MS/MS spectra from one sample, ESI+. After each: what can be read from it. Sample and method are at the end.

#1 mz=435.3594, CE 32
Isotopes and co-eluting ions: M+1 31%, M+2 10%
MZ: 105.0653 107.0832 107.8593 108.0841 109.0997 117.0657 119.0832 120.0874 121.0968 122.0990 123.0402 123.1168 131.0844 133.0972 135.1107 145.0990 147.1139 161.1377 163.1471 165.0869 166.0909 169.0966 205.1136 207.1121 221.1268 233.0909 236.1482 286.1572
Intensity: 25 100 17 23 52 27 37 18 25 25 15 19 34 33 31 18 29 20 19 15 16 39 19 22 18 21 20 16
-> Low-mass fragments fit 163.1471 C12H19+, 161.1377 C6H17N4O+, 131.0844 C10H11+, 109.0997 C8H13+. tR 10.6 min.

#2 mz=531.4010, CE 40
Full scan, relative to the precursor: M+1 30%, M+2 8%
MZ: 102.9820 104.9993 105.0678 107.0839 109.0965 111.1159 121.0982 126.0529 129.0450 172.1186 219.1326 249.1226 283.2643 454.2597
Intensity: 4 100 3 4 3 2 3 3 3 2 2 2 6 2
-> Ion formula probably C30H59O5S+. This scan alone may not settle the call. Estimated probability 0.82. tR 10.6 min.
Structure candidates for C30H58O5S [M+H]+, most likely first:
  Didodecyl 3,3'-sulphinylbispropionate, CCCCCCCCCCCCOC(=O)CC[S+]([O-])CCC(=O)OCCCCCCCCCCCC: 0.27
  CCCCCCCCCCCCOC(=O)CCSCC(O)C(=O)OCCCCCCCCCCCC: 0.03
  not listed: 0.70
Peak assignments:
  m/z 104.9993 C3H5O2S+
  m/z 107.0839 C8H11+

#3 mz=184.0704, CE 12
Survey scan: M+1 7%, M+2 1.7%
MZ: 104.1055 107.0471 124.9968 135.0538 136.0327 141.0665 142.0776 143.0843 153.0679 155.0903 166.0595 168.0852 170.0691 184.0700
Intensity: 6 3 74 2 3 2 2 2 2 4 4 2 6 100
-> Losses from the precursor: C3H9N to 124.9968. Ranked ion formulas (unconfirmed): C7H10N3O3+ (score 0.90, explains 46%). Top candidate: [M+H]+ of C7H9N3O3. Under C7H10N3O3+: fragment formulas: 166.0595 C7H8N3O2+, 124.9968 C4HN2O3+. tR 10.6 min.

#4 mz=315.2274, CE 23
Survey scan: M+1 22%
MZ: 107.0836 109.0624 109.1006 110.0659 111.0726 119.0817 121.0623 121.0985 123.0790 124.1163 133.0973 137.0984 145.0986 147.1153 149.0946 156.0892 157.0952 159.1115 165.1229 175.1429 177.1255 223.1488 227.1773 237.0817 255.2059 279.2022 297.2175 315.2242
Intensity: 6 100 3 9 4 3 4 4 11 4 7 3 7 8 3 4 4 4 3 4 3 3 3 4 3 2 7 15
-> Ion formula probably C19H32NaO2+. This scan alone may not settle the call. Estimated probability 0.83. tR 10.7 min.
Peak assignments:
  m/z 107.0836 C8H11+
  m/z 109.0624 C5H10NaO+
  m/z 123.0790 C8H11O+
  m/z 147.1153 C11H15+
  m/z 297.2175 C19H30NaO+ loss of H2O
  m/z 315.2242 C19H32NaO2+ (precursor)

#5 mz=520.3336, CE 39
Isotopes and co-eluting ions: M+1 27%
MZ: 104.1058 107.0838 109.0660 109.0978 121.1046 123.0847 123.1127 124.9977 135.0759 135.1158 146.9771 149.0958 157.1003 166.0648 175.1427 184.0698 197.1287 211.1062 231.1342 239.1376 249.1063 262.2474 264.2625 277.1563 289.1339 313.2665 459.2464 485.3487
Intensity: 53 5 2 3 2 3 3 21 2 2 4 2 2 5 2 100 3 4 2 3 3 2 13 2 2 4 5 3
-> Composition C26H51NO7P+; not identified further. This scan alone may not settle the call. tR 10.7 min.

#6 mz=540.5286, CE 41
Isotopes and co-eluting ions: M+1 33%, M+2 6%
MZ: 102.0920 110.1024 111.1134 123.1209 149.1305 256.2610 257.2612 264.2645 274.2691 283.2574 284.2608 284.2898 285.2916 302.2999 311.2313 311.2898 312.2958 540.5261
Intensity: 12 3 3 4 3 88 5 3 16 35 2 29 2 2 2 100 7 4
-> Composition C34H70NO3+; not identified further. This scan alone may not settle the call. Some main peaks are unassigned, so the spectrum may be mixed. tR 10.7 min.

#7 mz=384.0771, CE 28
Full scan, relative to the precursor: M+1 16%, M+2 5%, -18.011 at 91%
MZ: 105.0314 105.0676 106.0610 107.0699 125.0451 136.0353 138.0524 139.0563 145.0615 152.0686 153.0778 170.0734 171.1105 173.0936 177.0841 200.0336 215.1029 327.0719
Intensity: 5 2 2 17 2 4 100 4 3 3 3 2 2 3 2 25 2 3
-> Composition C16H16F2N3O4S+; not identified further. tR 10.8 min.

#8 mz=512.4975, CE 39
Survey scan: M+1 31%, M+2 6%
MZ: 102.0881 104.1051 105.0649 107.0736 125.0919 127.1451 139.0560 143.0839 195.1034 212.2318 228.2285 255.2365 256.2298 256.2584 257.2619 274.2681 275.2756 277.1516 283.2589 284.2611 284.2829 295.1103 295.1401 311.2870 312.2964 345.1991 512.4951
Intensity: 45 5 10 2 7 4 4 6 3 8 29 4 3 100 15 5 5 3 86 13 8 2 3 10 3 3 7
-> Low-mass fragments fit 143.0839 C11H11+, 105.0649 C3H9N2O2+. tR 10.9 min.

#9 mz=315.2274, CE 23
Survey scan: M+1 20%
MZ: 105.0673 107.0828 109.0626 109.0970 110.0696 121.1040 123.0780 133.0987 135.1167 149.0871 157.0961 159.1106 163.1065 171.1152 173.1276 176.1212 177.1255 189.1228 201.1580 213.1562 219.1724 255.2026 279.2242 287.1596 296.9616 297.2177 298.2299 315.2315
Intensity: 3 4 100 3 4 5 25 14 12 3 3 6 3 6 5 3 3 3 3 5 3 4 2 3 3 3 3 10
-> Composition C21H31O2+; not identified further. This scan alone may not settle the call. Some main peaks are unassigned, so the spectrum may be mixed. tR 10.9 min.

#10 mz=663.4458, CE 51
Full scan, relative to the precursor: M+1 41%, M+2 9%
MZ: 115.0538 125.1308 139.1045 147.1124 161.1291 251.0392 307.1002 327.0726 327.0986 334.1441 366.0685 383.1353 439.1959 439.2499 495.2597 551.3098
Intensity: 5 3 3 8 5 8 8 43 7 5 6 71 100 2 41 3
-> Composition C42H64O4P+; not identified further. This scan alone may not settle the call. Some main peaks are unassigned, so the spectrum may be mixed. tR 10.9 min.

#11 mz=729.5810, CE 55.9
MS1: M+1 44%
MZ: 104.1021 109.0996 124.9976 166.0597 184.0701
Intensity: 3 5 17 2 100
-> Composition C41H82N2O6P+; not identified further. This scan alone may not settle the call. tR 11.0 min.

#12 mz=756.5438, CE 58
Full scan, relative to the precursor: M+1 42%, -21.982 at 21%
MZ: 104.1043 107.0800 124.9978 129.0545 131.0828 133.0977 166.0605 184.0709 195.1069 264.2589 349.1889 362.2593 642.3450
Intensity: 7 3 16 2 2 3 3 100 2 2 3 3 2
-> Likely the lipid PC 34:3 (C42H78NO8P, [M+H]+). This scan alone may not settle the call. Estimated probability 0.89. tR 11.0 min.
Peak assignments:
  m/z 184.0709 C5H15NO4P+

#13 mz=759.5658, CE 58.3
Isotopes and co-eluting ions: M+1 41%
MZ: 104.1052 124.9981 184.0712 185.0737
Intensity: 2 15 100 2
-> Tentatively the lipid PC 34:2 (C42H80NO8P, [M+H]+). What was isolated is the M+1 isotope of that ion. Estimated probability 0.50. tR 11.0 min.

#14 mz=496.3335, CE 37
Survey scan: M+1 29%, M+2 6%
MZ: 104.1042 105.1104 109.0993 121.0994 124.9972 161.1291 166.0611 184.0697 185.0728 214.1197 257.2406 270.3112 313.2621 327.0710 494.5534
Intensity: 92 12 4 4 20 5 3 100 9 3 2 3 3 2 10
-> Composition C24H51NO7P+; not identified further. This scan alone may not settle the call. Some main peaks are unassigned, so the spectrum may be mixed. tR 11.1 min.

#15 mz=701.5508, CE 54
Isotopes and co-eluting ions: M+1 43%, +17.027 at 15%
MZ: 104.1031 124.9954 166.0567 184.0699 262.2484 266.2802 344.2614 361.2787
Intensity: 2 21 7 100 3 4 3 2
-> Composition C39H78N2O6P+; not identified further. This scan alone may not settle the call. tR 11.1 min.

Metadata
Organism: Homo sapiens
Acquired on: Agilent 6550 QTOF
This injection: method: RPLC positive mode; clinical group: unexplained infertility; material: follicular fluid; sample source: Follicular fluid; fertility status: UI
Dataset: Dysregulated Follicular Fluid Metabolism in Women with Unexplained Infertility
